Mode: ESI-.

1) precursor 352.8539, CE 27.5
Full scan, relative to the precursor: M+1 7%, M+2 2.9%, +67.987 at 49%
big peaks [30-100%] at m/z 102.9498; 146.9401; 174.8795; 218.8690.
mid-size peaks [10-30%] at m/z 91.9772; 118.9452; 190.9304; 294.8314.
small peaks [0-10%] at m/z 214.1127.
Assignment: Reads as inorganic or metal-containing ion. Estimated probability 0.80. It comes off at 33.8 min.

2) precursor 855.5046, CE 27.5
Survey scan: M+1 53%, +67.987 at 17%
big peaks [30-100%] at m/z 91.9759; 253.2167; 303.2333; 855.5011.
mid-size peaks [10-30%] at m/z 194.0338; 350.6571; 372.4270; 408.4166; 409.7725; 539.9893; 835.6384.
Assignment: Probably PI 36:5, C45H77O13P, as [M-H]-. Estimated probability 0.72. It comes off at 6.6 min.
Peak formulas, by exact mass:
  855.5011: C45H76O13P- (precursor)
  303.2333: C20H31O2-
  253.2167: C16H29O2-

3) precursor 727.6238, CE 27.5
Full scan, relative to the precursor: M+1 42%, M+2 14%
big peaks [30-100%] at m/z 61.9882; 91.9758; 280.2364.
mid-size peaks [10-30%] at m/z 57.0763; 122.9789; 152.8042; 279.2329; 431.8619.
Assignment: Best ion formula, uncertain: C47H83O5-. Much of the strong signal is not assigned to this ion. It comes off at 15.8 min.

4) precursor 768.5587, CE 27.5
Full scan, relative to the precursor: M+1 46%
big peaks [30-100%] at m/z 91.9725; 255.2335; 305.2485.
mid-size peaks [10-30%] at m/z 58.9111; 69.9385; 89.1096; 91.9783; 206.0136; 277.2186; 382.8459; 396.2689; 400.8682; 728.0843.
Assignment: C43H79NO8P-; most likely C43H80NO8P as [M-H]-. No structure assigned. Class: Glycerophospholipids. This scan alone may not settle the call. Estimated probability 0.92. It comes off at 10.5 min.
Possible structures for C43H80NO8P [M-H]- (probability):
  PE-NMe2(16:0/20:3(5Z,8Z,11Z)), CCCCCCCCC=CCC=CCC=CCCCC(=O)OC(COC(=O)CCCCCCCCCCCCCCC)COP(=O)(O)OCCN(C)C (25%)
  PE-NMe2(20:3(8Z,11Z,14Z)/16:0), CCCCCC=CCC=CCC=CCCCCCCC(=O)OCC(COP(=O)(O)OCCN(C)C)OC(=O)CCCCCCCCCCCCCCC (11%)
  PE-NMe2(18:3(6Z,9Z,12Z)/18:0), CCCCCC=CCC=CCC=CCCCCC(=O)OCC(COP(=O)(O)OCCN(C)C)OC(=O)CCCCCCCCCCCCCCCCC (4%)
  none of these (60%)
Peak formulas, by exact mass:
  305.2485: C20H33O2-
  277.2186: C18H29O2-
  255.2335: C16H31O2-
  206.0136: C10H7O3P-•

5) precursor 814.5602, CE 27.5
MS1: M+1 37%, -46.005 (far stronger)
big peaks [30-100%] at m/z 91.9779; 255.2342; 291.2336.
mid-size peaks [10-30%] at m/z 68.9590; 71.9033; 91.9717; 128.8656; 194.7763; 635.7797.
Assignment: The ion is C44H81NO10P-. Class: Glycerophospholipids. This scan alone may not settle the call. Estimated probability 0.93. It comes off at 9.3 min.
Peak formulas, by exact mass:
  291.2336: C19H31O2-
  255.2342: C16H31O2-

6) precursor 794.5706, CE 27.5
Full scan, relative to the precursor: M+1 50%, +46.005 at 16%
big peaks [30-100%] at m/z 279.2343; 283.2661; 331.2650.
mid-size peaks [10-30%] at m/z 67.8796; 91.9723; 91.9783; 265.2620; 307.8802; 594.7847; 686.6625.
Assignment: Probably PE 38:1, C43H84NO8P, as [M+Na-2H]-. This ion alone may not settle the call. Estimated probability 0.78. It comes off at 12.9 min.
Peak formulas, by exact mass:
  283.2661: C18H35O2-
  279.2343: C18H31O2-

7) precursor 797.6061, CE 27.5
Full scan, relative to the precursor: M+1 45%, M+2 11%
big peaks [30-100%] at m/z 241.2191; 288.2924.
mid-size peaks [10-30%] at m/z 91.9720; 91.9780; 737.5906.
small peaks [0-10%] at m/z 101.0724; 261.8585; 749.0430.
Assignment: Mass differences fit C2H4O2 to 737.5906. Small ions: 101.0724 C4H9N2O-. It comes off at 10.3 min.

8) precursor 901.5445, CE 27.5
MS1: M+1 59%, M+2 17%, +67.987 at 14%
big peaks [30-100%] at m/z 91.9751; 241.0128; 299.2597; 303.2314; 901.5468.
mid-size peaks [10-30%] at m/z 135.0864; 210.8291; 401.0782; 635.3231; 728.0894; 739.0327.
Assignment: Best ion formula, uncertain: C47H82O14P-. Estimated probability 0.59. It comes off at 7.5 min.
Peak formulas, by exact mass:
  901.5468: C47H82O14P- (precursor)
  635.3231: C30H52O12P-
  299.2597: C18H35O3-
  241.0128: C6H10O8P-

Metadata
Acquired on: Thermo Q Exactive Orbitrap
Run type: pooled QC
Sample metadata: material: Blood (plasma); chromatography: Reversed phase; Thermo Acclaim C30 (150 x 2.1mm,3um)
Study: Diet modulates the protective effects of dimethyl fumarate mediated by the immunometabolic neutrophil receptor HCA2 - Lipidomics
